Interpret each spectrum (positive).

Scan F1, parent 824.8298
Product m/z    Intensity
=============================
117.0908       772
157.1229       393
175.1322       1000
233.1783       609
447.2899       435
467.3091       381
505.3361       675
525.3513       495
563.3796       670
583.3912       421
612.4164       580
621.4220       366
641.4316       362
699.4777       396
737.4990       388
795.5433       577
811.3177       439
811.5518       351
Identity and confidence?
Fragments with one fitting formula: 117.0908 C6H13O2+. No formula scored well. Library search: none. Elutes at 10.9 min.

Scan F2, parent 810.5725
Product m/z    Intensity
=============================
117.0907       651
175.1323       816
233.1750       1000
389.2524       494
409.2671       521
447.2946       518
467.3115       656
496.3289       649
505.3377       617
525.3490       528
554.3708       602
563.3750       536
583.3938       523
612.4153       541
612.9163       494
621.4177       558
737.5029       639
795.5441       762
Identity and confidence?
Fragments with one fitting formula: 117.0907 C6H13O2+. No formula scored well. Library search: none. Elutes at 9.8 min.

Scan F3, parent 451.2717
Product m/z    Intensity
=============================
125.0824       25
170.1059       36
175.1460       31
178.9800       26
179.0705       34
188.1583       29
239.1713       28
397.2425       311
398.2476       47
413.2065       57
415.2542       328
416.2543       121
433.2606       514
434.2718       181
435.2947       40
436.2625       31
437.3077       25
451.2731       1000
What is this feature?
Tentative composition C22H43O7S+. Elutes at 6.9 min.

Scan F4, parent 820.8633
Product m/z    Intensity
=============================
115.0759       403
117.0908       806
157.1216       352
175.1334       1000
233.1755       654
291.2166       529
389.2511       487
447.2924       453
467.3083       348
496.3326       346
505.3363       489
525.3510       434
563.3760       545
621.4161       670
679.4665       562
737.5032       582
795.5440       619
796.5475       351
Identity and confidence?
Fragments with one fitting formula: 157.1216 C9H17O2+, 117.0908 C6H13O2+. No formula scored well. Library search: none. Elutes at 11.3 min.

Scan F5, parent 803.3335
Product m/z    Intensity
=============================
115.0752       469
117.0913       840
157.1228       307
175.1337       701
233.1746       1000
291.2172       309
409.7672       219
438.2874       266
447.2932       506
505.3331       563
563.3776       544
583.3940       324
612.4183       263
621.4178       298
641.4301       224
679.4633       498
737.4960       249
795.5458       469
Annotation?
Fragments with one fitting formula: 117.0913 C6H13O2+, 115.0752 C6H11O2+. No formula scored well. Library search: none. Elutes at 9.8 min.

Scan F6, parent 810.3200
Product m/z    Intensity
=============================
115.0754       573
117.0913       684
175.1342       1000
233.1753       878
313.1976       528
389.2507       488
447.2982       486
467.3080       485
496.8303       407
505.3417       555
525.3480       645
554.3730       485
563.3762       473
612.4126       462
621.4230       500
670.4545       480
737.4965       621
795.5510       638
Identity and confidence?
Fragments with one fitting formula: 117.0913 C6H13O2+, 115.0754 C6H11O2+. No formula scored well. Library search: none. Elutes at 9.4 min.

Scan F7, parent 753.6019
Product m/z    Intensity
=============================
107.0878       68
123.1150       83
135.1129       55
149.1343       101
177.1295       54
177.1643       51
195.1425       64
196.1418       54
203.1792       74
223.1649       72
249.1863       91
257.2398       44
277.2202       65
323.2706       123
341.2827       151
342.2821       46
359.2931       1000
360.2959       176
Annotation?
Composition C48H81O6+; not identified further. This scan alone may not settle the call. Confidence 0.96. Elutes at 6.9 min.
Peak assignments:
  177.1643 C13H21+
  203.1792 C15H23+
  341.2827 C24H37O+
  359.2931 C24H39O2+

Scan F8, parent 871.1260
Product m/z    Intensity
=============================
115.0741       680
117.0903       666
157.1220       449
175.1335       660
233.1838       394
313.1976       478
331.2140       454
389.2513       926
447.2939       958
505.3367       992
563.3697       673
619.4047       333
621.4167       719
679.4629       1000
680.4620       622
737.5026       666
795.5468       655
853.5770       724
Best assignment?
Fragments with one fitting formula: 157.1220 C9H17O2+. No formula scored well. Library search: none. Elutes at 9.7 min.

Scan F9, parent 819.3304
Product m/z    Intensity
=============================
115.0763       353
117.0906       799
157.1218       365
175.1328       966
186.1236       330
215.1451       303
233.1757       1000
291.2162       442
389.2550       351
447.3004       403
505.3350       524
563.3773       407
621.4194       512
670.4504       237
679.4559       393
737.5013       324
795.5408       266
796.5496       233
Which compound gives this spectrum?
Fragments with one fitting formula: 157.1218 C9H17O2+, 117.0906 C6H13O2+. No formula scored well. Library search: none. Elutes at 11.5 min.

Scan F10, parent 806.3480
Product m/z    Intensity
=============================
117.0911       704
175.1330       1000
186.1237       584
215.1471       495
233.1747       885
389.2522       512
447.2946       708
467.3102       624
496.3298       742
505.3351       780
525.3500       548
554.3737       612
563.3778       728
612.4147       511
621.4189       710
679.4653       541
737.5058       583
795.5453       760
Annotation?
Fragments with one fitting formula: 117.0911 C6H13O2+. No formula scored well. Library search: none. Elutes at 10.5 min.

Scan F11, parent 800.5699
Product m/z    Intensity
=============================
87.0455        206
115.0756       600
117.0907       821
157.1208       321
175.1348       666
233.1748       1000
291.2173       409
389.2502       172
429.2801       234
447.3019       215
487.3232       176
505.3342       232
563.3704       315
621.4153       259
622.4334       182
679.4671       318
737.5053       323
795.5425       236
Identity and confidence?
Fragments with one fitting formula: 117.0907 C6H13O2+, 115.0756 C6H11O2+. No formula scored well. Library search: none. Elutes at 9.8 min.

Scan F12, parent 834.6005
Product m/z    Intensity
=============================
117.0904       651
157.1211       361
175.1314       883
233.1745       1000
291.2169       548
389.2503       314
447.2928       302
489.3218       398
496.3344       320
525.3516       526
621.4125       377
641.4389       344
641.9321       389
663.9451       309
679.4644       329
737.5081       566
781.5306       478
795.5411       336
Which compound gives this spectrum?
Fragments with one fitting formula: 117.0904 C6H13O2+. No formula scored well. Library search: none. Elutes at 11.5 min.

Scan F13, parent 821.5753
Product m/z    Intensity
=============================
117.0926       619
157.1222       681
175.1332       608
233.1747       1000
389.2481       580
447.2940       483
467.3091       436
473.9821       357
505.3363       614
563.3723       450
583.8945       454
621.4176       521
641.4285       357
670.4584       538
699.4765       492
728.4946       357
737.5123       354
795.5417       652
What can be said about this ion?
Tentative composition C46H82N2O8P+. Another ion of the same compound would help confirm this. Elutes at 10.6 min.

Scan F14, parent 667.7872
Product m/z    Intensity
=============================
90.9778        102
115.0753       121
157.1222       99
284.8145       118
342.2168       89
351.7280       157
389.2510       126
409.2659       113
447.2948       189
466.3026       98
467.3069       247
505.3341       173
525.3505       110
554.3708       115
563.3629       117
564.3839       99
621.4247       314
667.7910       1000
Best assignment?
Fragments with one fitting formula: 157.1222 C9H17O2+, 115.0753 C6H11O2+. No formula scored well. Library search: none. Elutes at 10.3 min.

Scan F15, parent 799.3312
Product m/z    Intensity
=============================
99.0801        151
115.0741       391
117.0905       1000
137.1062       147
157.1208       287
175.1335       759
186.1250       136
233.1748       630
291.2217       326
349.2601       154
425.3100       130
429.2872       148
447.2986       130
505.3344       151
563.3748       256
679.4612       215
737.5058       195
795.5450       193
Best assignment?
Fragments with one fitting formula: 117.0905 C6H13O2+, 99.0801 C6H11O+. No formula scored well. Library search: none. Elutes at 9.9 min.

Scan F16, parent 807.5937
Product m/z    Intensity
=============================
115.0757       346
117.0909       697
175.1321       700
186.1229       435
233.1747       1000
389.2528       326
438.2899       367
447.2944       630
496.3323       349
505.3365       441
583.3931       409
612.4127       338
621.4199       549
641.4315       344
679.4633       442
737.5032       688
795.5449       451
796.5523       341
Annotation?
Fragments with one fitting formula: 117.0909 C6H13O2+. No formula scored well. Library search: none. Elutes at 11.5 min.

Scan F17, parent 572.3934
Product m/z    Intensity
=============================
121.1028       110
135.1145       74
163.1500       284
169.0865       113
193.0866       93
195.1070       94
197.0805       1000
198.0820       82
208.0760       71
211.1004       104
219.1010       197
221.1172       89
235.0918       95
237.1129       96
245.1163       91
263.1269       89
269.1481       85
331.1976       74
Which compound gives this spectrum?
Tentative composition C34H54NO6+. Confidence 0.84. Elutes at 8.6 min.
Peak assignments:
  197.0805 C10H13O4+
  208.0760 C14H10NO+
  219.1010 C13H15O3+
  221.1172 C13H17O3+
  245.1163 C15H17O3+
  263.1269 C15H19O4+

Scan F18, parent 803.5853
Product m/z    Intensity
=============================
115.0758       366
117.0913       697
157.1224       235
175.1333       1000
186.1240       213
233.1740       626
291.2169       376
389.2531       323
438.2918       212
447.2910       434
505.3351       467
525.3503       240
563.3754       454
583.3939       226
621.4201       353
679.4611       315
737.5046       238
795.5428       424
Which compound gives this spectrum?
Fragments with one fitting formula: 157.1224 C9H17O2+, 117.0913 C6H13O2+. No formula scored well. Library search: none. Elutes at 9.9 min.

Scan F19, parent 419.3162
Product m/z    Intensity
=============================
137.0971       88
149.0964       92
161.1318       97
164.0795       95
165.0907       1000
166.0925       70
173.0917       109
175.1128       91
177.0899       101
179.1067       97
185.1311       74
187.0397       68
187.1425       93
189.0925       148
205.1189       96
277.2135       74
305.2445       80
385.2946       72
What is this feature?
Fragments with one fitting formula: 173.0917 C7H13N2O3+, 161.1318 C12H17+. Ranked ion formulas (unconfirmed): C26H43O4+ (score 0.24, explains 29%). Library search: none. Elutes at 7.8 min.

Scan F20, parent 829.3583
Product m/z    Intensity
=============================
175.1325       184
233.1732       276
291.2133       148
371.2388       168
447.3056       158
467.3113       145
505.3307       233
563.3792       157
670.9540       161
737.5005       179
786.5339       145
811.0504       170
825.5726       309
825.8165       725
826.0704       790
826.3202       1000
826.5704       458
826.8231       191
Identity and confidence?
No formula scored well. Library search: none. Elutes at 11.5 min.

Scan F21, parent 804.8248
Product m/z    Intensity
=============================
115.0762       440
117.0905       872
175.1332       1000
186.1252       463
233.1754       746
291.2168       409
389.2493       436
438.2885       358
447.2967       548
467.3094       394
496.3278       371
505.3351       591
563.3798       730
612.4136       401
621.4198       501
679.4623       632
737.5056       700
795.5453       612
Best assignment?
Fragments with one fitting formula: 117.0905 C6H13O2+. No formula scored well. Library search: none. Elutes at 10.2 min.

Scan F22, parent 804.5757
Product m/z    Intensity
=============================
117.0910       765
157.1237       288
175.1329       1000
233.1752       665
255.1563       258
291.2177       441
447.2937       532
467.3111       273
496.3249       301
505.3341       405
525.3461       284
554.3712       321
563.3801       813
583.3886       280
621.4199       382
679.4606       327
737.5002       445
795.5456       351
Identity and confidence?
Fragments with one fitting formula: 117.0910 C6H13O2+. No formula scored well. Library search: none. Elutes at 9.7 min.

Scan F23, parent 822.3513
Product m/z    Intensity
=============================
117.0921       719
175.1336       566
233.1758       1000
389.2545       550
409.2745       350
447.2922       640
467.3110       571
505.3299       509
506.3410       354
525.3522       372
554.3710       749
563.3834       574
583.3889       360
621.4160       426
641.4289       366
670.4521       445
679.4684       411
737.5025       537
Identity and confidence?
No formula scored well. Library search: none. Elutes at 10.7 min.

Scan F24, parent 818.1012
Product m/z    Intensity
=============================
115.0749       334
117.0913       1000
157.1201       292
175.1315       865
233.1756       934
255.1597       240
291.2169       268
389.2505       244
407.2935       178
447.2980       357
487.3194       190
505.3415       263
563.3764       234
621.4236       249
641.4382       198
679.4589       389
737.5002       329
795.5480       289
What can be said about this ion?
Fragments with one fitting formula: 117.0913 C6H13O2+, 115.0749 C6H11O2+. No formula scored well. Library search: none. Elutes at 11.6 min.

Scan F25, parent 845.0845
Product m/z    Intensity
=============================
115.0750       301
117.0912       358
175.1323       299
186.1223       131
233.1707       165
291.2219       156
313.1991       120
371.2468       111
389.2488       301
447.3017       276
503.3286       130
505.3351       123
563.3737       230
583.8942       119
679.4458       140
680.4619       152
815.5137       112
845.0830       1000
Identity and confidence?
Fragments with one fitting formula: 117.0912 C6H13O2+, 115.0750 C6H11O2+. No formula scored well. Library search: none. Elutes at 9.5 min.

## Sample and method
Organism or sample type: Mus musculus
Mass spectrometer: impact
Extract: methanol-water (1:1)
Method: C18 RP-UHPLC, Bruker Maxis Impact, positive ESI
Material: caecum tissue
Health: healthy
Study: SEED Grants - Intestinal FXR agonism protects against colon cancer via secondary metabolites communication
Tags: SEED Grants, Mouse, GNPS, Metabolomics
